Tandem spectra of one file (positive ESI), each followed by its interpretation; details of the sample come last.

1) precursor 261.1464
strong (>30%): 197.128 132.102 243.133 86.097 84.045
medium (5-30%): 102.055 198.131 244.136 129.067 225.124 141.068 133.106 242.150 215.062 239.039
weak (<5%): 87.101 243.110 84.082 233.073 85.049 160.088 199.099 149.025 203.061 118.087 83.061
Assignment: By mass alone: 102.055 C4H8NO2+, 86.097 C5H12N+, 84.045 C4H6NO+. Formula: undetermined. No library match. Elutes at 44 s.

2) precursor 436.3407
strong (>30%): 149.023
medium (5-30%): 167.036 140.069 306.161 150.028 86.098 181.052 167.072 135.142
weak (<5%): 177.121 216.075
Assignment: Ion formula probably C26H46NO4+. This scan alone may not settle the call. Elutes at 48 s.

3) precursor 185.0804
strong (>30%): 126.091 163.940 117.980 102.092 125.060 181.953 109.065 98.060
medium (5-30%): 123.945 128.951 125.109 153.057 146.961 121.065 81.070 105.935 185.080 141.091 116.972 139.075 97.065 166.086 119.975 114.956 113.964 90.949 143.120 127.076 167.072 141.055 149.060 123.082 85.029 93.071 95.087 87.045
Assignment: Neutral losses: CO2 to 141.091, CH2O2 to 139.075, C2H4O2 to 125.060, CH2O2 + H2O to 121.065. Ion formula probably C9H13O4+. This scan alone may not settle the call. Some main peaks are unassigned, so the spectrum may be mixed. Elutes at 45 s.

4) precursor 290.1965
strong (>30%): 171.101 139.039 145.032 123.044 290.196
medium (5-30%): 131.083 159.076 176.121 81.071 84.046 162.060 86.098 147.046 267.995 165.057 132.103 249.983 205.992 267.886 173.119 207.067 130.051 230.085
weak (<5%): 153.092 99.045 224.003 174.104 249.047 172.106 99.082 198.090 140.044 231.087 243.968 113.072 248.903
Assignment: Formula: undetermined. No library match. Elutes at 50 s.

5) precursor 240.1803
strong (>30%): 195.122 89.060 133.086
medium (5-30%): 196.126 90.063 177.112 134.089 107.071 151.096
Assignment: Neutral losses: C2H7N to 195.122. Likely 3,6,9,12-Tetraoxatetradecan-1-ol, CCOCCOCCOCCOCCO (C10H22O5, [M+NH4]+). Class: Organooxygen compounds. Elutes at 49 s.
Candidates for C10H22O5 [M+NH4]+, with the chance of each: 3,6,9,12-Tetraoxatetradecan-1-ol, CCOCCOCCOCCOCCO: 0.73; none of these: 0.27

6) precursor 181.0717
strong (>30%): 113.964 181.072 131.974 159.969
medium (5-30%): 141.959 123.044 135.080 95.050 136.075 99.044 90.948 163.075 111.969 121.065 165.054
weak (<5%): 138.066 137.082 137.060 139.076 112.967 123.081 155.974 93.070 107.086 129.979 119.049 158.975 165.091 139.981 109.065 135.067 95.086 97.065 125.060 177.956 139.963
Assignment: Ion formula probably C7H9N4O2+. Some main peaks are unassigned, so the spectrum may be mixed. Elutes at 45 s.

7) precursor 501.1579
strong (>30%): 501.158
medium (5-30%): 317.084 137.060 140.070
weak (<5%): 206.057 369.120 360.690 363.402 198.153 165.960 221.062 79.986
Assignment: Ion formula probably C20H30NaO13+. This scan alone may not settle the call. Elutes at 46 s.
Candidates for C20H30O13 [M+Na]+, with the chance of each: Kelampayoside A, COc1cc(OC2OC(COC3OCC(O)(CO)C3O)C(O)C(O)C2O)cc(OC)c1OC: 0.14; COc1cc(OC2OC(COC3OCC(O)C(O)C3O)C(O)C(O)C2O)cc(OC)c1OC: 0.03; none of these: 0.83

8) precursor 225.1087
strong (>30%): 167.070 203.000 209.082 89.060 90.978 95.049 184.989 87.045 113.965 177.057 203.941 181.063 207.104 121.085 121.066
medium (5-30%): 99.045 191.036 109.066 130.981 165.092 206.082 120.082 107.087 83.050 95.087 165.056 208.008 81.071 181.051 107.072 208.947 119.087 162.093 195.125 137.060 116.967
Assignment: By mass alone: 121.085 C5H13O3+, 89.060 C4H9O2+. Formula: undetermined. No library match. Elutes at 43 s.

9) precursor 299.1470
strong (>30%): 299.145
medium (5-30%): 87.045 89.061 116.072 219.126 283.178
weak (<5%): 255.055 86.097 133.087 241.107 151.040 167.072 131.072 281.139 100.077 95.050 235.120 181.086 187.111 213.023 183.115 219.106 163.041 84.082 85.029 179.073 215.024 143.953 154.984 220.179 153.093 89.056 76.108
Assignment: By mass alone: 87.045 C4H7O2+, 86.097 C5H12N+, 85.029 C4H5O2+. Formula: undetermined. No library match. Elutes at 47 s.

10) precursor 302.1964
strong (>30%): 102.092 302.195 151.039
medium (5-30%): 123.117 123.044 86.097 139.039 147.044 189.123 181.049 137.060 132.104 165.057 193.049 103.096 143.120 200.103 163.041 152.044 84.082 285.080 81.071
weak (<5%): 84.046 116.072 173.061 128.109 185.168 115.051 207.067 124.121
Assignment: Fragment formulas: 151.039 C8H7O3+, 102.092 C5H12NO+. Tentatively CC1(C)CC(OC(=O)CCC(=O)O)CC(C)(C)N1CCO (C15H27NO5, [M+H]+). Elutes at 44 s.
Candidates for C15H27NO5 [M+H]+, with the chance of each: CC1(C)CC(OC(=O)CCC(=O)O)CC(C)(C)N1CCO: 0.69; none of these: 0.31

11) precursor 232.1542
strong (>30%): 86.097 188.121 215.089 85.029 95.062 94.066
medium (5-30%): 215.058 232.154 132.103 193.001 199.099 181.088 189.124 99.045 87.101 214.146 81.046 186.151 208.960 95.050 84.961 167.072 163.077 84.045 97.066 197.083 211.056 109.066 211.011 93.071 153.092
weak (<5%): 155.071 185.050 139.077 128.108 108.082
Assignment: Neutral losses: C6H10O4 to 86.097. Peaks explained: 86.097 C5H12N+, 85.029 C4H5O2+. The ion is C11H22NO4+. Some main peaks are unassigned, so the spectrum may be mixed. Elutes at 47 s.

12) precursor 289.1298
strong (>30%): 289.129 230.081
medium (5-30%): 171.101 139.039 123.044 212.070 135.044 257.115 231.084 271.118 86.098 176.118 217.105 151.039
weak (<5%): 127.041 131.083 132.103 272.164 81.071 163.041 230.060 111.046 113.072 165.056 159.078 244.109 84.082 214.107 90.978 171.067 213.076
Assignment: Main product ions: 230.081 C13H12NO3+, 212.070 C13H10NO2+, 139.039 C7H7O3+, 123.044 C7H7O2+. Ion C14H17N4O3+, likely [M+H]+ of C14H16N4O3; structure open. Elutes at 44 s.

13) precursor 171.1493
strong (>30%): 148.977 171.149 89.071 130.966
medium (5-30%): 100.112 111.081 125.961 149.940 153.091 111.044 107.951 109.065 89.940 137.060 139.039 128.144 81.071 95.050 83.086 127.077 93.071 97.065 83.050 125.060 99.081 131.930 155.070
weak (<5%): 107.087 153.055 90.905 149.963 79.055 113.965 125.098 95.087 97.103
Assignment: Neutral losses: HNCO to 128.144. Fragment formulas: 128.144 C8H18N+, 111.081 C7H11O+, 100.112 C6H14N+, 89.071 C3H9N2O+. Ion formula probably C9H19N2O+. Some main peaks are unassigned, so the spectrum may be mixed. Elutes at 46 s.

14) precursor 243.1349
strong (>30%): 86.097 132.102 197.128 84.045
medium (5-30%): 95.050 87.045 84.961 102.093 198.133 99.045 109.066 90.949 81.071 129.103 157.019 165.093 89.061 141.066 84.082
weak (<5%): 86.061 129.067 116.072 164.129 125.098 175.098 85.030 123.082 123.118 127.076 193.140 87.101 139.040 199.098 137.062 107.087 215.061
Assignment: Ion formula probably C11H19N2O4+. This scan alone may not settle the call. Elutes at 43 s.
Candidates for C11H18N2O4 [M+H]+, with the chance of each: 3-(5-butan-2-yl-3,6-dioxopiperazin-2-yl)propanoic acid, CCC(C)C1NC(=O)C(CCC(=O)O)NC1=O: 0.05; PyroglutamylIsoleucine, CCC(C)C(NC(=O)C1CCC(=O)N1)C(=O)O: 0.04; Pyroglutamylleucine, CC(C)CC(NC(=O)C1CCC(=O)N1)C(=O)O: 0.03; none of these: 0.88

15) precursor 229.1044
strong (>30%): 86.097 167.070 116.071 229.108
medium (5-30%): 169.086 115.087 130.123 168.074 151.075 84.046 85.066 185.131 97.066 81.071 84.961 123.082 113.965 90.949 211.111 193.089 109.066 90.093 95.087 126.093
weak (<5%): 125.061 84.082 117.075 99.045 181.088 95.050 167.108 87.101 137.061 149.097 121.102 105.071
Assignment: Formula: undetermined. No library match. Elutes at 47 s.

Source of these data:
Listed for the study as a whole: Homo sapiens, environmental samples
Instrument: Orbitrap (Q-Exactive)
Study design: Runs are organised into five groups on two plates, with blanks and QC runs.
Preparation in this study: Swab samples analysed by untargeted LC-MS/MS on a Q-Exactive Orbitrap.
Material: swab
